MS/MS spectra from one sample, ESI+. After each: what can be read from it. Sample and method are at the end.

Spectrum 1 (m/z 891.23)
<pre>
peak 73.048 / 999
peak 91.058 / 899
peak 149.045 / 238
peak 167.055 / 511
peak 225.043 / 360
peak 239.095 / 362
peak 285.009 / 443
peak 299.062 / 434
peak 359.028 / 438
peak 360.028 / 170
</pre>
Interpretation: Reads as siloxane background ion. Confidence 0.95. It comes off at 3929 s.

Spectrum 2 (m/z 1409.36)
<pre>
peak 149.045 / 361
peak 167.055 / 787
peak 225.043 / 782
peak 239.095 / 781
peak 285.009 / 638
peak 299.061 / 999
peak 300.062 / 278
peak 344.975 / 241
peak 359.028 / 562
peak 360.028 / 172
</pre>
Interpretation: Reads as siloxane background ion. Confidence 0.95. It comes off at 3933 s.

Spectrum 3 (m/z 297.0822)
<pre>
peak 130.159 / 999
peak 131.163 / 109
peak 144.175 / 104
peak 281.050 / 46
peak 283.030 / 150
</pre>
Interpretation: Formula: undetermined. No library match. It comes off at 3926 s.

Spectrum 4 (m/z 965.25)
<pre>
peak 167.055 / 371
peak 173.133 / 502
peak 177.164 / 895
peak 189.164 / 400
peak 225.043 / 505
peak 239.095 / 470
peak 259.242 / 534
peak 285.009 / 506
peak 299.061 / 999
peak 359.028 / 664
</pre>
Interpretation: Reads as siloxane background ion. Confidence 0.95. It comes off at 3929 s.

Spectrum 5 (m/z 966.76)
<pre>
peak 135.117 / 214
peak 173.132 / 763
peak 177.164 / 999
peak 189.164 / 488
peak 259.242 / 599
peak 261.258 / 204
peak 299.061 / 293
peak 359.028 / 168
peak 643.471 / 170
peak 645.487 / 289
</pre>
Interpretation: Small ions: 135.117 C10H15+. Formula: undetermined. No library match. It comes off at 3940 s.

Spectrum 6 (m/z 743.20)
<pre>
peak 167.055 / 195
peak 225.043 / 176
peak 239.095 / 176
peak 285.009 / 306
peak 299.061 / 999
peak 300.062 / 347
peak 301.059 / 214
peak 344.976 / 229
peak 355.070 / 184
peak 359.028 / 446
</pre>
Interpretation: Reads as siloxane background ion. Confidence 0.95. It comes off at 3929 s.

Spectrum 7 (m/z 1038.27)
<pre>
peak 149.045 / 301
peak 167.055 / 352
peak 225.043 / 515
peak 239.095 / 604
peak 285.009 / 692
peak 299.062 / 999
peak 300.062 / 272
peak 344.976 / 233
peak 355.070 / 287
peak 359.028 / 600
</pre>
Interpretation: Reads as siloxane background ion. Confidence 0.95. It comes off at 3938 s.

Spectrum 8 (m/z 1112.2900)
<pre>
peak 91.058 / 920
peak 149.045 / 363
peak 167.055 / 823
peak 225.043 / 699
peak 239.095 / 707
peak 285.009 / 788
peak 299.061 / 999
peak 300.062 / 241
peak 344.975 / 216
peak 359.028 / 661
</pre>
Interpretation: Reads as siloxane background ion. Confidence 0.95. It comes off at 3934 s.

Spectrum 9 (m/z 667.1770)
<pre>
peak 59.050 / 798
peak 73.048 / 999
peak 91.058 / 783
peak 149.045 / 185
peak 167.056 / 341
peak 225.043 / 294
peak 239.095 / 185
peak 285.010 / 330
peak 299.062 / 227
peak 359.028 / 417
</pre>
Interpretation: Reads as siloxane background ion. Confidence 0.95. It comes off at 3919 s.

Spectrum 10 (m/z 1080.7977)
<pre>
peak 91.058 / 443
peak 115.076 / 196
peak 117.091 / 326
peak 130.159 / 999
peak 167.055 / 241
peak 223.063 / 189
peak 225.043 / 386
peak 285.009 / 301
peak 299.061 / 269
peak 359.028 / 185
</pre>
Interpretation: Small ions: 130.159 C8H20N+, 117.091 C6H13O2+, 115.076 C6H11O2+. Formula: undetermined. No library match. It comes off at 3932 s.

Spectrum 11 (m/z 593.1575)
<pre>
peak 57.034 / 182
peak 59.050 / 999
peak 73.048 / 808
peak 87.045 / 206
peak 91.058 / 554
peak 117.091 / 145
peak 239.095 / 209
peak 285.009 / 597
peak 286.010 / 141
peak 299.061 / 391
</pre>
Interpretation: Reads as siloxane background ion. Confidence 0.95. It comes off at 3932 s.

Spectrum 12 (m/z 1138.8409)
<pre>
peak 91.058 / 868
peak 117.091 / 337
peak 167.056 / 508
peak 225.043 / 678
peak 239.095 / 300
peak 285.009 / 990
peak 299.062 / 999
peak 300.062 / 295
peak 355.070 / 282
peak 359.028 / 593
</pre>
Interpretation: Reads as siloxane background ion. Confidence 0.95. It comes off at 3918 s.

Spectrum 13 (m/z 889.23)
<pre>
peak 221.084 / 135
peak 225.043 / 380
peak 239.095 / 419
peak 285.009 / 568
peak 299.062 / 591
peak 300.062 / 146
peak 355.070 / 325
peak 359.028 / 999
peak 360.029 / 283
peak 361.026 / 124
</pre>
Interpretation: Reads as siloxane background ion. Confidence 0.95. It comes off at 3926 s.

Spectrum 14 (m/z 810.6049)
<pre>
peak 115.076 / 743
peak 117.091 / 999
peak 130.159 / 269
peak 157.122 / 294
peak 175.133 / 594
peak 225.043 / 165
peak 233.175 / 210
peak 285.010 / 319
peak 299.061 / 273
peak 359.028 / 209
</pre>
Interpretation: Small ions: 130.159 C8H20N+, 117.091 C6H13O2+, 115.076 C6H11O2+. Formula: undetermined. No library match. It comes off at 3923 s.

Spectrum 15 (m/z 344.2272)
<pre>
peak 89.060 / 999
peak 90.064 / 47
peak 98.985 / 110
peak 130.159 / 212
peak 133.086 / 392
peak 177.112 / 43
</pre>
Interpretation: Small ions: 130.159 C8H20N+, 89.060 C4H9O2+. Commonly read as 89.060 (polyethylene glycol unit), though other structures fit. Formula: undetermined. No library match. It comes off at 3932 s.

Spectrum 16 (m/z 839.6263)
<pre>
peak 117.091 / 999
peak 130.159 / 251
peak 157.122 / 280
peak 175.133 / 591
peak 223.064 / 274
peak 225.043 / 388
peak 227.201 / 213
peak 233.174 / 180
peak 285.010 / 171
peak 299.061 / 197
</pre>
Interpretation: Small ions: 130.159 C8H20N+, 117.091 C6H13O2+. Formula: undetermined. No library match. It comes off at 3919 s.

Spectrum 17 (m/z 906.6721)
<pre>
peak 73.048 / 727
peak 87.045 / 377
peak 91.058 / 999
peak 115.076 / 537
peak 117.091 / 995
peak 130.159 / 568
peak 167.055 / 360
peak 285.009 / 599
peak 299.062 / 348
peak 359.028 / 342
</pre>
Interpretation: Small ions: 130.159 C8H20N+, 117.091 C6H13O2+, 115.076 C6H11O2+, 87.045 C4H7O2+. Formula: undetermined. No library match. It comes off at 3932 s.

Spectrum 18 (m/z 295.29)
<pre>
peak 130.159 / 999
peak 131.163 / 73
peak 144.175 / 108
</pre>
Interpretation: Formula: undetermined. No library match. It comes off at 3918 s.

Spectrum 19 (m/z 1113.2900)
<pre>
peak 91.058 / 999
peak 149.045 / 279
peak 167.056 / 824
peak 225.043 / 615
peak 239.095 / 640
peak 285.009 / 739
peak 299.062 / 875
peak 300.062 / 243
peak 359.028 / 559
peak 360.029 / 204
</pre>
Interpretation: Reads as siloxane background ion. Confidence 0.95. It comes off at 3923 s.

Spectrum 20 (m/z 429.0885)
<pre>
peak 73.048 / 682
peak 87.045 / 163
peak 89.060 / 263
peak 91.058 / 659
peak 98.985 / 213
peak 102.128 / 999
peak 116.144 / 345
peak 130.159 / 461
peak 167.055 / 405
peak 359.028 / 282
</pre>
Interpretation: Reads as metal adduct ion. Confidence 0.97. It comes off at 3934 s.

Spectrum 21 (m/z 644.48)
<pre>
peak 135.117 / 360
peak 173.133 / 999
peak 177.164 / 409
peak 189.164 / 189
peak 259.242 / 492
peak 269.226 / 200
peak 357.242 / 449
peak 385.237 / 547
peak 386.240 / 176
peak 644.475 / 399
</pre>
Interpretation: Small ions: 173.133 C13H17+, 135.117 C10H15+. Formula: undetermined. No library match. It comes off at 3924 s.

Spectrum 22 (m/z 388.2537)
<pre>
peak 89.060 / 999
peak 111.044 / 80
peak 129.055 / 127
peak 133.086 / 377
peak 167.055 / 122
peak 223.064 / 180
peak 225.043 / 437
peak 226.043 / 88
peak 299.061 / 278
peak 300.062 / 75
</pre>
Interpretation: Small ions: 129.055 C6H9O3+, 111.044 C6H7O2+, 89.060 C4H9O2+. Commonly read as 89.060 (polyethylene glycol unit), though other structures fit. Formula: undetermined. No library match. It comes off at 3932 s.

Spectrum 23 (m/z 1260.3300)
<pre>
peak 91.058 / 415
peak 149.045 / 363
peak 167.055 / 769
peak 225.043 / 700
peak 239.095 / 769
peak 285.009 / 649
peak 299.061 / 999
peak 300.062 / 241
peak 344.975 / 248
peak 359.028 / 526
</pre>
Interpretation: Reads as siloxane background ion. Confidence 0.95. It comes off at 3923 s.

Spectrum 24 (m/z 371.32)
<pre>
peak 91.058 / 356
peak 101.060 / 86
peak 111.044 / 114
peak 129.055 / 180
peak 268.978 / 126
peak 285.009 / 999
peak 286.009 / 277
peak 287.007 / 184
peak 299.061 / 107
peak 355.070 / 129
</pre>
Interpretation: Reads as siloxane background ion. Confidence 0.95. It comes off at 3931 s.

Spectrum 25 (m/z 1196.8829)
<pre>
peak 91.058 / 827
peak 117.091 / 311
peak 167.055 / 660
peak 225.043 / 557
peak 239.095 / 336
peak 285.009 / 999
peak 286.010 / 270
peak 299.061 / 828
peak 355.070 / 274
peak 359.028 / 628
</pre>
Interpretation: Reads as siloxane background ion. Confidence 0.95. It comes off at 3922 s.

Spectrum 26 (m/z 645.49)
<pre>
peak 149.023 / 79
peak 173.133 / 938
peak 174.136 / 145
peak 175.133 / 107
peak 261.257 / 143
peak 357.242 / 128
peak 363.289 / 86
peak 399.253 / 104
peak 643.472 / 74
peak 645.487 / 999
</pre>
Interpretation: Formula: undetermined. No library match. It comes off at 3936 s.

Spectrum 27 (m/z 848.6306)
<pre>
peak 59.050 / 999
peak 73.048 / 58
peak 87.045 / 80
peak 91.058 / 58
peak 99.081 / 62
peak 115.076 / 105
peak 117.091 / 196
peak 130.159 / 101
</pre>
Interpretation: Small ions: 130.159 C8H20N+, 117.091 C6H13O2+, 115.076 C6H11O2+, 99.081 C6H11O+, 87.045 C4H7O2+, 59.050 C3H7O+. Formula: undetermined. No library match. It comes off at 3922 s.

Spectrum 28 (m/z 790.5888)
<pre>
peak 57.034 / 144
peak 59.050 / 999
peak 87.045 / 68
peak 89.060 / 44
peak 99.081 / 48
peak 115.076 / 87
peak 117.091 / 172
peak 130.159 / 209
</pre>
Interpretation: Small ions: 130.159 C8H20N+, 117.091 C6H13O2+, 115.076 C6H11O2+, 87.045 C4H7O2+, 59.050 C3H7O+. Formula: undetermined. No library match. It comes off at 3922 s.

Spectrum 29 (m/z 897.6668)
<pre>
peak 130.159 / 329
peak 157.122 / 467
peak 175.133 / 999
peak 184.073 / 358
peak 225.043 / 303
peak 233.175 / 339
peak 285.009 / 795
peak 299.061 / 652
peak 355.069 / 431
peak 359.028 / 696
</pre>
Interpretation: Reads as siloxane background ion. Confidence 0.95. It comes off at 3938 s.

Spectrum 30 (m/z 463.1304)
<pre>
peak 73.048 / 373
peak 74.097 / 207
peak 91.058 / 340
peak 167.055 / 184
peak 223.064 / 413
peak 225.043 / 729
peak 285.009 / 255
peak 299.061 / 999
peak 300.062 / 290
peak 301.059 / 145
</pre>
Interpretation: Small ions: 74.097 C4H12N+. Formula: undetermined. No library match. It comes off at 3928 s.

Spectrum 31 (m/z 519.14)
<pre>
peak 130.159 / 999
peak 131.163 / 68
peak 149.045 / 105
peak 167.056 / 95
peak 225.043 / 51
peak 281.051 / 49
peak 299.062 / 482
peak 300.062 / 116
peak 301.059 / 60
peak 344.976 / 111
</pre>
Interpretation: Small ions: 149.045 C5H9O5+, 130.159 C8H20N+. Formula: undetermined. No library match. It comes off at 3924 s.

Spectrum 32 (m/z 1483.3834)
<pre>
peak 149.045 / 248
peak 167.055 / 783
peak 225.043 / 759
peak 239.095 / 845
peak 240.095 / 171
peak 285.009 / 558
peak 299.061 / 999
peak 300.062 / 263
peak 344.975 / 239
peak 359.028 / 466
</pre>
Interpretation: Reads as siloxane background ion. Confidence 0.95. It comes off at 3925 s.

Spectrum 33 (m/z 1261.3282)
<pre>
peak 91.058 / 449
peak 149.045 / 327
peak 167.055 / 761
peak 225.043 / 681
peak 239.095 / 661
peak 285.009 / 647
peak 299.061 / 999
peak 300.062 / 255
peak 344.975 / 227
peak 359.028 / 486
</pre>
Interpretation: Reads as siloxane background ion. Confidence 0.95. It comes off at 3934 s.

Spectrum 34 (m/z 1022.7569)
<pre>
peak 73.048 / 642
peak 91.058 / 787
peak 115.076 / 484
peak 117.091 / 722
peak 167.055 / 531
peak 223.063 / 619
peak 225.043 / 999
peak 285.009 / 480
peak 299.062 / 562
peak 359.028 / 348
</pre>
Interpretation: Reads as siloxane background ion. Confidence 0.95. It comes off at 3933 s.

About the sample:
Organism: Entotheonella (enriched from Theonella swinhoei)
MS platform: Q Exactive
Project: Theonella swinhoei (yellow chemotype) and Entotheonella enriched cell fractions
